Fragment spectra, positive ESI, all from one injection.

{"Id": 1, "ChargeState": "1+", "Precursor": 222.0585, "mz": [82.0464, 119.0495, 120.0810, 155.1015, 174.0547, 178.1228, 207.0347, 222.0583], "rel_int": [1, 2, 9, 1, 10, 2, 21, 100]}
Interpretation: Ion C11H12NO2S+, likely [M+H]+ of C11H11NO2S; structure open. Estimated probability 0.75. Retention time: 2.8 min.
Ranked candidates for C11H11NO2S [M+H]+: 6-methoxy-1-methylsulfanyl-2H-isoquinolin-3-one, COc1ccc2c(SC)[nH]c(=O)cc2c1 0.11; not listed 0.89
Peak assignments: m/z 119.0495 C8H7O+ (loss of C3H5NOS); m/z 120.0810 C8H10N+ (loss of C3H2O2S); m/z 174.0547 C10H8NO2+ (loss of CH4S); m/z 207.0347 C10H9NO2S+•; m/z 222.0583 C11H12NO2S+ (precursor)

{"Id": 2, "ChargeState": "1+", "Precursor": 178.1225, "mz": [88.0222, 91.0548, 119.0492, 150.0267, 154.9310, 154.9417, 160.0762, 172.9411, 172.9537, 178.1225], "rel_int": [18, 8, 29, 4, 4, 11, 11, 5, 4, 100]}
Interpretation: The ion is C11H16NO+. Retention time: 2.0 min.

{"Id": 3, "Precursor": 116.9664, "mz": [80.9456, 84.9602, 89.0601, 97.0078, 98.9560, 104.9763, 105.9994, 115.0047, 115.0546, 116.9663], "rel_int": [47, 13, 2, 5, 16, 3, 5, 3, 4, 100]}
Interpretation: Reads as inorganic or metal-containing ion. Estimated probability 0.80. Retention time: 1.3 min.

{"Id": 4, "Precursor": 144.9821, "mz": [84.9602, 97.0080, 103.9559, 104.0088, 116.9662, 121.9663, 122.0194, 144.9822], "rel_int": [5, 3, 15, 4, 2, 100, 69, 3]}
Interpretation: Reads as inorganic or metal-containing ion. Estimated probability 0.80. Retention time: 2.2 min.

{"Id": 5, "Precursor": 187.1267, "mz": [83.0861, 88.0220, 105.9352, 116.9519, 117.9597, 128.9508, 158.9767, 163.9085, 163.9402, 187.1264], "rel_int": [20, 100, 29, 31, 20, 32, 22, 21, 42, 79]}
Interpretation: Best ion formula, uncertain: C9H19N2S+. This spectrum alone may not be enough to confirm it. Some main peaks are unassigned, so the spectrum may be mixed. Retention time: 1.9 min.

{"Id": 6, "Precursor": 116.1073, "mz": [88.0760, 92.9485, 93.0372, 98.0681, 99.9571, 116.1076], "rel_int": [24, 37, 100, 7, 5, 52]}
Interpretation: Mass differences fit C2H4 to 88.0760. Fragments with one fitting formula: 88.0760 C4H10NO+. No formula scored well. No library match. Retention time: 2.5 min.

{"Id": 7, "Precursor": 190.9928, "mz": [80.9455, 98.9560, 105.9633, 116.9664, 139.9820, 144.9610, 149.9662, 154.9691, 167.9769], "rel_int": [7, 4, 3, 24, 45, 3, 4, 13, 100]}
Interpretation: Reads as inorganic or metal-containing ion. Estimated probability 0.80. Retention time: 1.8 min.

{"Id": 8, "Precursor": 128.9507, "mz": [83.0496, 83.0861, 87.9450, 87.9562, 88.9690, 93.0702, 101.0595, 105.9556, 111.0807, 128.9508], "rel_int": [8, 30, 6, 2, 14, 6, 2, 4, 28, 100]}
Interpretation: No formula scored well. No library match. Retention time: 1.8 min.

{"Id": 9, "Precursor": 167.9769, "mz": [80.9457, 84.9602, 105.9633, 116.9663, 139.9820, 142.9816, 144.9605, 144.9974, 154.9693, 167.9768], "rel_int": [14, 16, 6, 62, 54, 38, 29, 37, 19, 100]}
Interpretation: Reads as inorganic or metal-containing ion. Estimated probability 0.80. Retention time: 1.1 min.

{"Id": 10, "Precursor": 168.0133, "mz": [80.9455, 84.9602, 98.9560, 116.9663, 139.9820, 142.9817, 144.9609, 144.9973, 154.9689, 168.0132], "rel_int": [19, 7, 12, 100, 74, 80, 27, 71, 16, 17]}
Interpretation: Reads as inorganic or metal-containing ion. Estimated probability 0.80. Retention time: 1.7 min.

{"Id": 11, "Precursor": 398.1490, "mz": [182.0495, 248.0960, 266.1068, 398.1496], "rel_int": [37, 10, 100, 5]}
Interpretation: Likely 2-Methylthioribosyl-trans-zeatin, CSc1nc(NCC=C(C)CO)c2ncn(C3OC(CO)C(O)C3O)c2n1 (C16H23N5O5S, [M+H]+). Estimated probability 0.71. Retention time: 3.0 min.
Ranked candidates for C16H23N5O5S [M+H]+: 2-Methylthioribosyl-trans-zeatin, CSc1nc(NCC=C(C)CO)c2ncn(C3OC(CO)C(O)C3O)c2n1 0.71; not listed 0.29

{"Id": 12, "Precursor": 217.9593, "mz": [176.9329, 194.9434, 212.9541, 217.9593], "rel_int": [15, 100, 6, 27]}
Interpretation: Reads as inorganic or metal-containing ion. Estimated probability 0.80. Retention time: 2.1 min.

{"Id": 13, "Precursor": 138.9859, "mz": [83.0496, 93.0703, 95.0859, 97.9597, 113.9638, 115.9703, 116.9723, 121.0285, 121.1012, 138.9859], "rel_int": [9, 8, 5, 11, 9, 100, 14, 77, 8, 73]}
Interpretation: No formula scored well. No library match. Retention time: 2.8 min.

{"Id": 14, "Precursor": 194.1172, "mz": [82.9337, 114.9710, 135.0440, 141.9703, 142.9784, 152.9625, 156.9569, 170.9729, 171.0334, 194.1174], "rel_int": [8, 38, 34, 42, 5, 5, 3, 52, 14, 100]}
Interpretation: Best ion formula, uncertain: C11H16NO2+. Some main peaks are unassigned, so the spectrum may be mixed. Retention time: 1.9 min.

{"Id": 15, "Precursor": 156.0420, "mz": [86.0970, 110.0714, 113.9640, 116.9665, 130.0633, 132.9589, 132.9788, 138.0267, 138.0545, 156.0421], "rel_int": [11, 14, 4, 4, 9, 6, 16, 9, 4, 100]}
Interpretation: No formula scored well. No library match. Retention time: 2.0 min.

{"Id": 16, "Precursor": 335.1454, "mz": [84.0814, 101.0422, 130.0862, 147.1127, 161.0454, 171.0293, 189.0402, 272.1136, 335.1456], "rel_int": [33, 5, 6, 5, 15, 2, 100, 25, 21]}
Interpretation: Likely Lipoyllysine, NC(CCCCNC(=O)CCCCC1CCSS1)C(=O)O (C14H26N2O3S2, [M+H]+). Class: Dithiolanes. Estimated probability 0.72. Retention time: 2.8 min.
Ranked candidates for C14H26N2O3S2 [M+H]+: Lipoyllysine, NC(CCCCNC(=O)CCCCC1CCSS1)C(=O)O 0.72; 6-amino-2-[5-(dithiolan-3-yl)pentanoylamino]hexanoic acid, NCCCCC(NC(=O)CCCCC1CCSS1)C(=O)O 0.04; not listed 0.24
Peak assignments: m/z 84.0814 C5H10N+; m/z 101.0422 C5H9S+; m/z 130.0862 C6H12NO2+ (*CCCCC(N)C(=O)O); m/z 147.1127 C6H15N2O2+ (*NCCCCC(N)C(=O)O); m/z 161.0454 C7H13S2+ (*CCCCC1CCSS1); m/z 189.0402 C8H13OS2+ (*C(=O)CCCCC1CCSS1); m/z 272.1136 C13H22NOS2+ (loss of CH5NO2); m/z 335.1456 C14H27N2O3S2+ (precursor)

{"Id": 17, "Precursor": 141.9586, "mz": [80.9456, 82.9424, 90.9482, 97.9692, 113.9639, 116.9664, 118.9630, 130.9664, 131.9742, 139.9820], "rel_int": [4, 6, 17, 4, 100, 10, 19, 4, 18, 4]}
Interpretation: Reads as inorganic or metal-containing ion. Estimated probability 0.80. Retention time: 2.2 min.

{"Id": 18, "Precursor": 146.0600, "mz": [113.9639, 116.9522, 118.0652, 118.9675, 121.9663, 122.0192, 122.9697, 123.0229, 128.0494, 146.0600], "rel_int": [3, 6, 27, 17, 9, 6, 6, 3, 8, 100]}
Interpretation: The ion is C9H8NO+. Retention time: 2.3 min.

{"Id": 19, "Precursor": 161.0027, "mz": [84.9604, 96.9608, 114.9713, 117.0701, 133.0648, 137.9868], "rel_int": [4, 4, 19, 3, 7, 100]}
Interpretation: Reads as inorganic or metal-containing ion. Estimated probability 0.80. Retention time: 1.9 min.

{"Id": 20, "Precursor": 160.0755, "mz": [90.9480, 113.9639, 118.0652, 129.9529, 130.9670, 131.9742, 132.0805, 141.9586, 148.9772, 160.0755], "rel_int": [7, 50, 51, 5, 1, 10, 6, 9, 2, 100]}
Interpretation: Best ion formula, uncertain: C10H10NO+. This spectrum alone may not be enough to confirm it. Retention time: 3.1 min.

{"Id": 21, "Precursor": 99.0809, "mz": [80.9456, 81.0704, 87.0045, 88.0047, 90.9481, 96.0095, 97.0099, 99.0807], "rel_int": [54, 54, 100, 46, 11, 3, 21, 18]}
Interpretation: Mass differences fit H2O to 81.0704. Fragments with one fitting formula: 81.0704 C6H9+. No formula scored well. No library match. Retention time: 1.7 min.

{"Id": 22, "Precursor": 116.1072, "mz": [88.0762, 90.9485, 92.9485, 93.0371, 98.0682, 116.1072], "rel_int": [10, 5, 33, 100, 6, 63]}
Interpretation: Mass differences fit C2H4 to 88.0762. Fragments with one fitting formula: 88.0762 C4H10NO+. No formula scored well. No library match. Retention time: 1.7 min.

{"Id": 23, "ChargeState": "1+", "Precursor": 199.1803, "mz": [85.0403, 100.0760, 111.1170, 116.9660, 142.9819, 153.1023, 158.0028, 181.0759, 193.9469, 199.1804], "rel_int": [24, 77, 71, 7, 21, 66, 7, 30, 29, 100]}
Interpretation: Best ion formula, uncertain: C11H23N2O+. Estimated probability 0.51. Retention time: 2.3 min.
Peak assignments: m/z 85.0403 C3H5N2O+ (loss of C8H18); m/z 100.0760 C5H10NO+ (loss of C6H13N); m/z 111.1170 C8H15+ (loss of C3H8N2O); m/z 199.1804 C11H23N2O+ (precursor)

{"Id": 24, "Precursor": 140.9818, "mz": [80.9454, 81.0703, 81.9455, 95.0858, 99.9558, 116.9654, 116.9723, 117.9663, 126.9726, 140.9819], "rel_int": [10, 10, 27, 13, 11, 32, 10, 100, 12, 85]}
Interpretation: Reads as inorganic or metal-containing ion. Estimated probability 0.80. Retention time: 1.1 min.

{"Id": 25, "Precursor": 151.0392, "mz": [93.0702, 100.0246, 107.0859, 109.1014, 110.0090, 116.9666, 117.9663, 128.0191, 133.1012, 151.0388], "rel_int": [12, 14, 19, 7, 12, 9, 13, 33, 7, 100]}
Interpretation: Best ion formula, uncertain: C8H7O3+. This spectrum alone may not be enough to confirm it. Some main peaks are unassigned, so the spectrum may be mixed. Retention time: 2.3 min.

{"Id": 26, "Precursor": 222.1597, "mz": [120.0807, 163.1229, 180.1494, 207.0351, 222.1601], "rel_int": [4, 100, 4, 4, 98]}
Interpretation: Ion C12H20N3O+, likely [M+H]+ of C12H19N3O; structure open. Estimated probability 0.72. Retention time: 2.4 min.
Peak assignments: m/z 163.1229 C10H15N2+ (loss of C2H5NO); m/z 222.1601 C12H20N3O+ (precursor)

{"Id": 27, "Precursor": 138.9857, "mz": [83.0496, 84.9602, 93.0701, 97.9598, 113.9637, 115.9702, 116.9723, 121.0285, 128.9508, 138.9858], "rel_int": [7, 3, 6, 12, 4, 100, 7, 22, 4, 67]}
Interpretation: No formula scored well. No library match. Retention time: 1.3 min.

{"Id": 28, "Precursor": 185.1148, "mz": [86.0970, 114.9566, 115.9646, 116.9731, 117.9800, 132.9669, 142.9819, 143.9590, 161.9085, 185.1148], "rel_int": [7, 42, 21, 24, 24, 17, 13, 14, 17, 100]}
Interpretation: Reads as inorganic or metal-containing ion. Estimated probability 0.80. Retention time: 2.2 min.

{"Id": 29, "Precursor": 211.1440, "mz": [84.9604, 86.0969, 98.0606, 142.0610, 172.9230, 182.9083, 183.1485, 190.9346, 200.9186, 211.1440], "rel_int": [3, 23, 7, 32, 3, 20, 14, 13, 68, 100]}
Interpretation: Ion C11H19N2O2+, likely [M+H]+ of C11H18N2O2; structure open. Retention time: 1.6 min.

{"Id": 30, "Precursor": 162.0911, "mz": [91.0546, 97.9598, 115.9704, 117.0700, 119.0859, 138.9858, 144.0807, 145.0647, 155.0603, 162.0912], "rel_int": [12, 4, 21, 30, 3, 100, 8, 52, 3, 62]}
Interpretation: Best ion formula, uncertain: C10H12NO+. This spectrum alone may not be enough to confirm it. Retention time: 3.0 min.

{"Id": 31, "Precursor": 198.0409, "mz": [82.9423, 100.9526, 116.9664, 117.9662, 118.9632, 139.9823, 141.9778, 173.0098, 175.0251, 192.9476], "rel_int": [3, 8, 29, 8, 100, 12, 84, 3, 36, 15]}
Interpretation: Reads as inorganic or metal-containing ion. Estimated probability 0.80. Retention time: 1.6 min.

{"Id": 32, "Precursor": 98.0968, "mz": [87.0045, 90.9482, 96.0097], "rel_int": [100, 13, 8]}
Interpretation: Best ion formula, uncertain: C6H12N+. Some main peaks are unassigned, so the spectrum may be mixed. Retention time: 1.5 min.

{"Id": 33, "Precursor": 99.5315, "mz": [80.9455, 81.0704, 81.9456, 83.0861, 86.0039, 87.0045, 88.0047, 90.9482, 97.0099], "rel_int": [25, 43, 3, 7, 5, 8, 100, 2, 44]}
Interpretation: No formula scored well. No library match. Retention time: 1.9 min.

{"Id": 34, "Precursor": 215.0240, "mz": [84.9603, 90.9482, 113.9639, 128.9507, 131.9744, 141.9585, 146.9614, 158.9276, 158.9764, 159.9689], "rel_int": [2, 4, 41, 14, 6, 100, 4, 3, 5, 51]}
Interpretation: Reads as inorganic or metal-containing ion. Estimated probability 0.80. Retention time: 1.3 min.

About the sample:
Species: Streptomyces albus
Mass spectrometer: Q Exactive
Preparation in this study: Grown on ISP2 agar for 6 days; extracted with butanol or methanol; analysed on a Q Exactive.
Medium: ISP2 agar
Strain: ATCC 21838
Time: 6 days
Study: Streptomyces albus ATCC 21838
